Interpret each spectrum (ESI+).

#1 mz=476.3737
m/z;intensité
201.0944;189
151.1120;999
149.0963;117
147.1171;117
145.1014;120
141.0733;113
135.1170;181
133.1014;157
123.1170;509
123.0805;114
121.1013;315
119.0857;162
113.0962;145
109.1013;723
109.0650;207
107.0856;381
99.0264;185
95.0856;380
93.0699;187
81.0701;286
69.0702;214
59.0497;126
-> Ion C29H50NO4+, likely [M+NH4]+ of C29H46O4; structure open. Elutes at 5.1 min.
Fragment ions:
- 59.0497: C3H7O+
- 69.0702: C5H9+
- 81.0701: C6H9+
- 93.0699: C7H9+
- 95.0856: C7H11+
- 107.0856: C8H11+
- 109.0650: C7H9O+
- 109.1013: C8H13+
- 113.0962: C7H13O+
- 119.0857: C9H11+
- 121.1013: C9H13+
- 123.0805: C8H11O+
- 123.1170: C9H15+
- 133.1014: C10H13+
- 135.1170: C10H15+
- 145.1014: C11H13+
- 147.1171: C11H15+
- 149.0963: C10H13O+
- 151.1120: C10H15O+

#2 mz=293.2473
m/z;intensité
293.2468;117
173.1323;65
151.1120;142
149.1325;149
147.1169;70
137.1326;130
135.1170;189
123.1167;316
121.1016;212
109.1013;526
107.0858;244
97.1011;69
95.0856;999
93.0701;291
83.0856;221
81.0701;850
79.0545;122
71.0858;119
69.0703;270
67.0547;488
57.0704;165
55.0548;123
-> A weak lead: FA 18:3 methyl ester, C19H32O2, [M+H]+. Elutes at 5.1 min.
Fragment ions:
- 55.0548: C4H7+
- 57.0704: C4H9+
- 67.0547: C5H7+
- 69.0703: C5H9+
- 71.0858: C5H11+
- 79.0545: C6H7+
- 81.0701: C6H9+
- 83.0856: C6H11+
- 93.0701: C7H9+
- 95.0856: C7H11+
- 97.1011: C7H13+
- 107.0858: C8H11+
- 109.1013: C8H13+
- 121.1016: C9H13+
- 123.1167: C9H15+
- 135.1170: C10H15+
- 137.1326: C10H17+
- 147.1169: C11H15+
- 149.1325: C11H17+
- 151.1120: C10H15O+
- 293.2468: C19H33O2+ (precursor)

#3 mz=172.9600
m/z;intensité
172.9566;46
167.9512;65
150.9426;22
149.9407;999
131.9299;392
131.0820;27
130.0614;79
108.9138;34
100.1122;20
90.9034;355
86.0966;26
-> Likely inorganic or metal-containing ion. Elutes at 5.1 min.

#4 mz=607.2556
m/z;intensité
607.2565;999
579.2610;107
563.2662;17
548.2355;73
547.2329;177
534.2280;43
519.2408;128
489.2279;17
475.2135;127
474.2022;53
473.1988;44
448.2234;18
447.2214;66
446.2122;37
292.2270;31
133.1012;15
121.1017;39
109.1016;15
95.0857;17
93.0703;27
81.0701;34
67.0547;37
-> Best ion formula, uncertain: C35H35N4O6+. Elutes at 5.1 min.
Fragment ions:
- 67.0547: C5H7+
- 81.0701: C6H9+
- 93.0703: C7H9+
- 95.0857: C7H11+
- 109.1016: C8H13+
- 121.1017: C9H13+
- 133.1012: C10H13+
- 446.2122: C31H28NO2+
- 474.2022: C27H28N3O5+
- 475.2135: C30H27N4O2+
- 519.2408: C32H31N4O3+ loss of C3H4O3
- 534.2280: C34H32NO5+ loss of CH3N3O
- 547.2329: C33H31N4O4+ loss of C2H4O2
- 563.2662: C34H35N4O4+ loss of CO2
- 579.2610: C34H35N4O5+ loss of CO
- 607.2565: C35H35N4O6+ (precursor)

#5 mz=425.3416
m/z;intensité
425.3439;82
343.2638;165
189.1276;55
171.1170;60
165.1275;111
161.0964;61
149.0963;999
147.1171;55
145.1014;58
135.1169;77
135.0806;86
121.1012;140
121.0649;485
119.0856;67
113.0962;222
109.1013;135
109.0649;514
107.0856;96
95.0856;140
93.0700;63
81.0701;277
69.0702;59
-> Best ion formula, uncertain: C29H45O2+. Elutes at 5.1 min.
Fragment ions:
- 69.0702: C5H9+
- 81.0701: C6H9+
- 93.0700: C7H9+
- 95.0856: C7H11+
- 107.0856: C8H11+
- 109.0649: C7H9O+
- 109.1013: C8H13+
- 113.0962: C7H13O+
- 119.0856: C9H11+
- 121.0649: C8H9O+
- 121.1012: C9H13+
- 135.0806: C9H11O+
- 135.1169: C10H15+
- 145.1014: C11H13+
- 147.1171: C11H15+
- 149.0963: C10H13O+
- 161.0964: C11H13O+
- 165.1275: C11H17O+
- 171.1170: C13H15+
- 189.1276: C13H17O+
- 343.2638: C23H35O2+ loss of C6H10
- 425.3439: C29H45O2+ (precursor)

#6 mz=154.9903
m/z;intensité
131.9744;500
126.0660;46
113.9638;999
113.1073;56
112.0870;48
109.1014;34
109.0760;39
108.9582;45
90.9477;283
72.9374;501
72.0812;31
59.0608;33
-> Likely inorganic or metal-containing ion. Elutes at 5.2 min.

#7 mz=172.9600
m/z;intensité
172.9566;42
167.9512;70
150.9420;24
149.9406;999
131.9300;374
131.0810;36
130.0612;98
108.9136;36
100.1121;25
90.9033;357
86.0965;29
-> Likely inorganic or metal-containing ion. Elutes at 5.3 min.

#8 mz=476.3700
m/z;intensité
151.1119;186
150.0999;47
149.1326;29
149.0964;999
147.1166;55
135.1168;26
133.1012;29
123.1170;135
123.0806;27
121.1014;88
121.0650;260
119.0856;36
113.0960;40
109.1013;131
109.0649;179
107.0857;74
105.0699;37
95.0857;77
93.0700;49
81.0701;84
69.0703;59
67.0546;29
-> Fragments with one fitting formula: 147.1166 C11H15+, 123.1170 C9H15+, 121.1014 C9H13+, 109.1013 C8H13+, 107.0857 C8H11+, 95.0857 C7H11+, 81.0701 C6H9+, 69.0703 C5H9+. Tentative formulas, best first: C24H50N3O6+ (100% of fragment height). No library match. Elutes at 5.3 min.

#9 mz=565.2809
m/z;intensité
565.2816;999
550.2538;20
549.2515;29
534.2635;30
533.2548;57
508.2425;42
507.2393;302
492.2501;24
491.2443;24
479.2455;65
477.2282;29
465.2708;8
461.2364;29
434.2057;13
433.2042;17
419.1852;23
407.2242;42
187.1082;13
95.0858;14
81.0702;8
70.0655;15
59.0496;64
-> Losses from the precursor: CH4O to 533.2548. Fragments with one fitting formula: 70.0655 C4H8N+, 59.0496 C3H7O+. No confident formula. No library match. Elutes at 5.4 min.

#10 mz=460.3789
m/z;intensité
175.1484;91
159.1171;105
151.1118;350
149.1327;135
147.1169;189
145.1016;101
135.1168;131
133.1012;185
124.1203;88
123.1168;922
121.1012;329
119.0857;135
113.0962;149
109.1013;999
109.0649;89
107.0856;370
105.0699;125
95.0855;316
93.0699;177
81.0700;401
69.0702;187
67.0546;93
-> Ion C29H50NO3+, likely [M+NH4]+ of C29H46O3; structure open. Elutes at 5.4 min.
Fragment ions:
- 67.0546: C5H7+
- 69.0702: C5H9+
- 81.0700: C6H9+
- 93.0699: C7H9+
- 95.0855: C7H11+
- 105.0699: C8H9+
- 107.0856: C8H11+
- 109.0649: C7H9O+
- 109.1013: C8H13+
- 113.0962: C7H13O+
- 119.0857: C9H11+
- 121.1012: C9H13+
- 123.1168: C9H15+
- 133.1012: C10H13+
- 135.1168: C10H15+
- 145.1016: C11H13+
- 147.1169: C11H15+
- 149.1327: C11H17+
- 151.1118: C10H15O+
- 159.1171: C12H15+
- 175.1484: C13H19+

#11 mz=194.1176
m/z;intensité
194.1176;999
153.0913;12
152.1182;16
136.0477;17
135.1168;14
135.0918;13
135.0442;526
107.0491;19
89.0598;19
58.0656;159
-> Ion C11H16NO2+, likely [M]+ of C11H16NO2; structure open. Elutes at 5.4 min.
Chance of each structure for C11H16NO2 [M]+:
- 0.57 (4-carboxyphenyl)methyl-trimethylazanium, C[N+](C)(C)Cc1ccc(C(=O)O)cc1
- 0.06 (3-carboxyphenyl)methyl-trimethylazanium, C[N+](C)(C)Cc1cccc(C(=O)O)c1
- 0.37 other
Fragment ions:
- 58.0656: C3H8N+
- 135.0442: C8H7O2+ loss of C3H9N
- 194.1176: C11H16NO2+ (precursor)

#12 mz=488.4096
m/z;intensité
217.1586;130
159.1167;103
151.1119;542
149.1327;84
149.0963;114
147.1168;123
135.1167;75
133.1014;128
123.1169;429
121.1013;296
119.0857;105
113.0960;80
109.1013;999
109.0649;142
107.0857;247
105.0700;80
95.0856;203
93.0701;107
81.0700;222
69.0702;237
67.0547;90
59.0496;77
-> Ion C31H54NO3+, likely [M+NH4]+ of C31H50O3; structure open. Elutes at 5.4 min.
Fragment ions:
- 59.0496: C3H7O+
- 67.0547: C5H7+
- 69.0702: C5H9+
- 81.0700: C6H9+
- 93.0701: C7H9+
- 95.0856: C7H11+
- 105.0700: C8H9+
- 107.0857: C8H11+
- 109.0649: C7H9O+
- 109.1013: C8H13+
- 113.0960: C7H13O+
- 119.0857: C9H11+
- 121.1013: C9H13+
- 123.1169: C9H15+
- 133.1014: C10H13+
- 135.1167: C10H15+
- 147.1168: C11H15+
- 149.0963: C10H13O+
- 149.1327: C11H17+
- 151.1119: C10H15O+
- 159.1167: C12H15+
- 217.1586: C15H21O+

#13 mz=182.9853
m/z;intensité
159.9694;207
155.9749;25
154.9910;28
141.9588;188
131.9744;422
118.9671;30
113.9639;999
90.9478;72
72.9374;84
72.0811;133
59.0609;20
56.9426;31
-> Likely inorganic or metal-containing ion. Elutes at 5.5 min.

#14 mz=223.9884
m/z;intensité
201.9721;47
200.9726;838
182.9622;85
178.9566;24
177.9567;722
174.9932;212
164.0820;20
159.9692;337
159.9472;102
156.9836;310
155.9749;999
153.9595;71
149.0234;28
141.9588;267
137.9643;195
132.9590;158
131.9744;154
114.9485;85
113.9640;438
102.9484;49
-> Likely inorganic or metal-containing ion. Elutes at 5.6 min.

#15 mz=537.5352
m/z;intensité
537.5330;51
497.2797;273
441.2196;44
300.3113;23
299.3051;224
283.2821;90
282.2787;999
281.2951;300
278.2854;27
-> Tentatively N-[2-(hexadecanoylamino)ethyl]hexadecanamide, CCCCCCCCCCCCCCCC(=O)NCCNC(=O)CCCCCCCCCCCCCCC or a related isomer (C34H68N2O2, [M+H]+). Class: Fatty Acyls. Elutes at 5.6 min.
Chance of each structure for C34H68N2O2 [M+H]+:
- 0.66 N-[2-(hexadecanoylamino)ethyl]hexadecanamide, CCCCCCCCCCCCCCCC(=O)NCCNC(=O)CCCCCCCCCCCCCCC
- 0.34 other
Fragment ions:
- 281.2951: C18H37N2+
- 282.2787: C18H36NO+
- 299.3051: C18H39N2O+
- 537.5330: C34H69N2O2+ (precursor)

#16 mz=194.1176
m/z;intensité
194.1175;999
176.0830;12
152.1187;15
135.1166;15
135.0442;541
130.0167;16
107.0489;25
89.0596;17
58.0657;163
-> Ion C11H16NO2+, likely [M]+ of C11H16NO2; structure open. Elutes at 5.6 min.
Chance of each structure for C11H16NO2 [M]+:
- 0.57 (4-carboxyphenyl)methyl-trimethylazanium, C[N+](C)(C)Cc1ccc(C(=O)O)cc1
- 0.06 (3-carboxyphenyl)methyl-trimethylazanium, C[N+](C)(C)Cc1cccc(C(=O)O)c1
- 0.37 other
Fragment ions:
- 58.0657: C3H8N+
- 107.0489: C7H7O+ loss of C4H9NO
- 135.0442: C8H7O2+ loss of C3H9N
- 194.1175: C11H16NO2+ (precursor)

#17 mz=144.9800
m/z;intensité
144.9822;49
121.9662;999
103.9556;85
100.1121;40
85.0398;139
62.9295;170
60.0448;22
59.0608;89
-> Likely inorganic or metal-containing ion. A better scan would help confirm this. Elutes at 5.7 min.

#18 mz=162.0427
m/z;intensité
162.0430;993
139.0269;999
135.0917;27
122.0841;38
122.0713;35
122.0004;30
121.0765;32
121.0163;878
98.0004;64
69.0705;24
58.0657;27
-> Reads as calcium adduct ion (CaC2H10N4O2+). Elutes at 5.7 min.

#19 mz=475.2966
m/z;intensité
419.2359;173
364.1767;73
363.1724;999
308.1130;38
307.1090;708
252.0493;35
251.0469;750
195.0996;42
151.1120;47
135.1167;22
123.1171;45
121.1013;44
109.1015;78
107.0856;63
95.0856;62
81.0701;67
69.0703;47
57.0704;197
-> [M+H]+ of C28H43O4P; best candidate, uncertain: bis(2,4-ditert-butylphenyl) hydrogen phosphate, CC(C)(C)c1ccc(OP(=O)(O)Oc2ccc(C(C)(C)C)cc2C(C)(C)C)c(C(C)(C)C)c1. Class: Organic phosphoric acids and derivatives. Elutes at 5.7 min.
Chance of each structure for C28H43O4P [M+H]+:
- 0.56 bis(2,4-ditert-butylphenyl) hydrogen phosphate, CC(C)(C)c1ccc(OP(=O)(O)Oc2ccc(C(C)(C)C)cc2C(C)(C)C)c(C(C)(C)C)c1
- 0.44 other
Fragment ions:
- 57.0704: C4H9+
- 69.0703: C5H9+
- 81.0701: C6H9+
- 95.0856: C7H11+
- 107.0856: C8H11+
- 109.1015: C8H13+
- 121.1013: C9H13+
- 123.1171: C9H15+
- 151.1120: C10H15O+
- 251.0469: C12H12O4P+
- 307.1090: C16H20O4P+
- 363.1724: C20H28O4P+
- 419.2359: C24H36O4P+ loss of C4H8

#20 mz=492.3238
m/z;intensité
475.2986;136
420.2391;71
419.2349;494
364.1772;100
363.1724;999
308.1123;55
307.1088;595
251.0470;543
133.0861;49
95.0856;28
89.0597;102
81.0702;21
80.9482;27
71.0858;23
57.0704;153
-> [M+NH4]+ of C28H43O4P; best candidate, uncertain: bis(2,4-ditert-butylphenyl) hydrogen phosphate, CC(C)(C)c1ccc(OP(=O)(O)Oc2ccc(C(C)(C)C)cc2C(C)(C)C)c(C(C)(C)C)c1. Class: Organic phosphoric acids and derivatives. Elutes at 5.7 min.
Chance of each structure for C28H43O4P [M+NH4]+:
- 0.64 bis(2,4-ditert-butylphenyl) hydrogen phosphate, CC(C)(C)c1ccc(OP(=O)(O)Oc2ccc(C(C)(C)C)cc2C(C)(C)C)c(C(C)(C)C)c1
- 0.04 bis(2,6-ditert-butylphenyl) hydrogen phosphate, CC(C)(C)c1cccc(C(C)(C)C)c1OP(=O)(O)Oc1c(C(C)(C)C)cccc1C(C)(C)C
- 0.03 bis(3,5-ditert-butylphenyl) hydrogen phosphate, CC(C)(C)c1cc(OP(=O)(O)Oc2cc(C(C)(C)C)cc(C(C)(C)C)c2)cc(C(C)(C)C)c1
- 0.29 other
Fragment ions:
- 57.0704: C4H9+
- 251.0470: C12H12O4P+
- 307.1088: C16H20O4P+
- 363.1724: C20H28O4P+
- 419.2349: C24H36O4P+ loss of C4H11N
- 475.2986: C28H44O4P+ loss of NH3

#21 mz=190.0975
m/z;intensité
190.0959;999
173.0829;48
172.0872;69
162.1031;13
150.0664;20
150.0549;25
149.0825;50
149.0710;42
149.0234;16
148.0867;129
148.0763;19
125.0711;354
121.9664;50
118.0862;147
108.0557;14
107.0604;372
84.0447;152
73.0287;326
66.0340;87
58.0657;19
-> Losses from the precursor: H2O to 172.0872, C2H2O to 148.0867. Fragments with one fitting formula: 148.0867 C8H10N3+, 107.0604 C6H7N2+, 84.0447 C4H6NO+, 66.0340 C4H4N+, 58.0657 C3H8N+. No confident formula. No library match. Elutes at 5.7 min.

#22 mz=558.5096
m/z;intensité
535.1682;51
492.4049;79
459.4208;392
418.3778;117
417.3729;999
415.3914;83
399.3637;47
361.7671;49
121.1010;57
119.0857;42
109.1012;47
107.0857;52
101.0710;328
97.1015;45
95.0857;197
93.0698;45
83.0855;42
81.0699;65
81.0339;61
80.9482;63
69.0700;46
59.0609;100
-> Fragments with one fitting formula: 121.1010 C9H13+, 107.0857 C8H11+, 101.0710 C4H9N2O+, 95.0857 C7H11+, 81.0699 C6H9+, 81.0339 C5H5O+, 59.0609 C2H7N2+. No confident formula. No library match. Elutes at 5.8 min.

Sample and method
Source given for the study: environmental samples
Instrument: Q Exactive
Preparation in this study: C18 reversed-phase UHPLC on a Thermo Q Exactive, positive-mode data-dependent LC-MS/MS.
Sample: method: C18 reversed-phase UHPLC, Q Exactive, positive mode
Data set: EMP 500 Metabolomics
Tags: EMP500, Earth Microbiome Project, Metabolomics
